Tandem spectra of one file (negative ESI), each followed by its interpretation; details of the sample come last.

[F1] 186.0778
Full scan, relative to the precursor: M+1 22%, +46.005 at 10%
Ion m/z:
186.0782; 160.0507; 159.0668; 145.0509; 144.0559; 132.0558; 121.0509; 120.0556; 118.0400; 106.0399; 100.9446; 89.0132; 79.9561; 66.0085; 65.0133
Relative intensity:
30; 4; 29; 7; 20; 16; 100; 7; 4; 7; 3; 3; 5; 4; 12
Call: Small ions: 106.0399 C5H4N3-. Candidate ion formulas, none certain: C9H8N5- (score 0.26, explains 63%). It comes off at 231 s. Collision energy 35.

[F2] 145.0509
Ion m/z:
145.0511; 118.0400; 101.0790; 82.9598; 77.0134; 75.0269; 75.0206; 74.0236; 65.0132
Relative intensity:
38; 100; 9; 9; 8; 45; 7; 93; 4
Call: Tentative composition C7H5N4-. The spectrum may be mixed. It comes off at 233 s. Collision energy 35.

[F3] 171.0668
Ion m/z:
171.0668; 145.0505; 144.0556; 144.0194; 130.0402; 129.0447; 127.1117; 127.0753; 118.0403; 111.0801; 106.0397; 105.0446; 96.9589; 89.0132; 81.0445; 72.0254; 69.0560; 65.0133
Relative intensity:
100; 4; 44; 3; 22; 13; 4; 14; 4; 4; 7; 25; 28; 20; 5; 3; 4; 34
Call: Tentative composition C9H7N4-. The call may need more than this one scan. (p = 0.64). It comes off at 239 s. Collision energy 35.
Peak assignments: 65.0133 C3HN2-; 105.0446 C6H5N2- loss of C3H2N2; 106.0397 C5H4N3- loss of C4H3N; 118.0403 C6H4N3- loss of C3H3N; 129.0447 C8H5N2- loss of CH2N2; 130.0402 C7H4N3- loss of C2H3N; 144.0556 C8H6N3- loss of HCN; 145.0505 C7H5N4- loss of C2H2; 171.0668 C9H7N4- precursor
Ranked candidates for C9H8N4 [M-H]-: 2-(2-phenylhydrazinyl)propanedinitrile, N#CC(C#N)NNc1ccccc1, p=0.11; CC(CC(C#N)C#N)C(C#N)C#N (in silico), p=0.04; 2-ethylpropane-1,1,3,3-tetracarbonitrile, CCC(C(C#N)C#N)C(C#N)C#N, p=0.03; something else, p=0.82

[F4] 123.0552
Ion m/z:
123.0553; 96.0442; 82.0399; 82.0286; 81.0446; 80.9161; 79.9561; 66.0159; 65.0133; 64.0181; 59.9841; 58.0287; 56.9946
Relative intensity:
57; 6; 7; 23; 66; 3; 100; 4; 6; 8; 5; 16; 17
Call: Precursor loses C2H2O to 81.0446. Small ions: 96.0442 C5H6NO-, 82.0399 C3H4N3-, 82.0286 C4H4NO-, 81.0446 C4H5N2-, 64.0181 C4H2N-. The spectrum may be mixed. It comes off at 245 s. Collision energy 35.

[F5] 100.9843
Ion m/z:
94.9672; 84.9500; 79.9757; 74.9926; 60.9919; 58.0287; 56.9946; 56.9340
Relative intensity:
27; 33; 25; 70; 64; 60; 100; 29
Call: Precursor loses CO2 to 56.9946. It comes off at 246 s. Collision energy 35.

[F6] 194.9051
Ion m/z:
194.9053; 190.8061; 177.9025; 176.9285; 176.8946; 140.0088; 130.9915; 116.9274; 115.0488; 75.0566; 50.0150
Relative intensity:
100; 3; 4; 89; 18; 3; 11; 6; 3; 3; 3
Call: Reads as inorganic or metal-containing ion. (p = 0.80). It comes off at 246 s. Collision energy 35.

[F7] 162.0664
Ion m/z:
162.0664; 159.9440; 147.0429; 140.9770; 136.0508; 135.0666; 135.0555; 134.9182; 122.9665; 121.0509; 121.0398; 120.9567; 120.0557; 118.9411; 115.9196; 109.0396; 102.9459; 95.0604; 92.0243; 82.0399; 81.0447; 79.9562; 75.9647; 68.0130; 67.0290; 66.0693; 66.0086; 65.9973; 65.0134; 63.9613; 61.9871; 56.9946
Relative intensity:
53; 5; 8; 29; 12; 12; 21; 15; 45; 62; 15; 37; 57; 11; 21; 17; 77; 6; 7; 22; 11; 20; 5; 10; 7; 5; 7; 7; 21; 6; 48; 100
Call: Precursor loses C2H2O to 120.0557. Small ions: 121.0509 C5H5N4-, 120.0557 C6H6N3-, 109.0396 C5H5N2O-, 95.0604 C5H7N2-, 92.0243 C4H2N3-, 82.0399 C3H4N3-, 81.0447 C4H5N2-, 68.0130 C3H2NO-, 67.0290 C3H3N2-. It comes off at 248 s. Collision energy 35.

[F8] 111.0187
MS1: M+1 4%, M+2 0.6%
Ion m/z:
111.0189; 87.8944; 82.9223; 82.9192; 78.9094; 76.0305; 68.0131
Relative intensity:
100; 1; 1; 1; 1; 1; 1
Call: Reads as inorganic or metal-containing ion. (p = 0.65). It comes off at 248 s. Collision energy 35.

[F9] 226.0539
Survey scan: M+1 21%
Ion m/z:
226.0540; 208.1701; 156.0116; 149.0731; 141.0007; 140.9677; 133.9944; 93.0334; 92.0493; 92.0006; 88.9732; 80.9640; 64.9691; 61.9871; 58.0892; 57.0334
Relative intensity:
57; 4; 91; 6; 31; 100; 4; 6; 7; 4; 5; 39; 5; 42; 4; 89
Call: Small ions: 93.0334 C6H5O-, 92.0493 C6H6N-, 57.0334 C3H5O-. It comes off at 249 s. Collision energy 35.

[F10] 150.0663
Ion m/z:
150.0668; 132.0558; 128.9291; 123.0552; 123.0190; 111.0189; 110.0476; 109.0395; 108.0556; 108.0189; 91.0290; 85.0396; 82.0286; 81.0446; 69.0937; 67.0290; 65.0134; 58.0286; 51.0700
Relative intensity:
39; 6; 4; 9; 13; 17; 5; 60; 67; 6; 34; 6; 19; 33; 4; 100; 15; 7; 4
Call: Precursor loses C2H2O to 108.0556. Small ions: 123.0552 C6H7N2O-, 109.0395 C5H5N2O-, 108.0556 C5H6N3-, 108.0189 C4H2N3O-, 91.0290 C5H3N2-, 82.0286 C4H4NO-, 81.0446 C4H5N2-, 67.0290 C3H3N2-, 58.0286 C2H4NO-. It comes off at 250 s. Collision energy 35.

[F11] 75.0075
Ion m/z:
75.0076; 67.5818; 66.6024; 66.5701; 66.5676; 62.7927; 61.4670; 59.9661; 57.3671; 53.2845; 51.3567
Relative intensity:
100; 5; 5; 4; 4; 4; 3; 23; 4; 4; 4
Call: Reads as inorganic or metal-containing ion. This scan alone may not settle the call. (p = 0.78). It comes off at 251 s. Collision energy 35.

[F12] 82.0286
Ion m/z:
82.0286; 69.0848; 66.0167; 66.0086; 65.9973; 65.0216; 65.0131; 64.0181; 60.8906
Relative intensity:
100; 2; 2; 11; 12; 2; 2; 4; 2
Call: Precursor loses H2O to 64.0181. Small ions: 64.0181 C4H2N-. The spectrum may be mixed. It comes off at 257 s. Collision energy 35.

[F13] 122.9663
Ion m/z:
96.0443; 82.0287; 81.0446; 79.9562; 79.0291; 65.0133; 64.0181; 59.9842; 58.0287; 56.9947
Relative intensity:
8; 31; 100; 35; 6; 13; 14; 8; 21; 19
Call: No confident match or formula. The spectrum may be mixed. It comes off at 259 s. Collision energy 35.

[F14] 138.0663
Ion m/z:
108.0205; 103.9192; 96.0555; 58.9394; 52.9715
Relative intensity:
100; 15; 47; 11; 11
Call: Precursor loses C2H2O to 96.0555. Small ions: 96.0555 C4H6N3-. The spectrum may be mixed. It comes off at 260 s. Collision energy 35.

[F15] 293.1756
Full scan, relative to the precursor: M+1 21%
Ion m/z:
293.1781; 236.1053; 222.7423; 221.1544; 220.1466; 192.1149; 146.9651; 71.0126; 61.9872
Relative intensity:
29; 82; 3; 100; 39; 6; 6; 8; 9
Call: The ion is C17H25O4-. This scan alone may not settle the call. It comes off at 261 s. Collision energy 35.

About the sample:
MS platform: Q Exactive
Sample metadata: method: HILIC negative mode DDA; material: standard mix of compounds in water; run type: standard; chromatography: HILIC; SeQuant ZIC- pHILIC (150 x 2.1mm,5um); sample source: Standards
Data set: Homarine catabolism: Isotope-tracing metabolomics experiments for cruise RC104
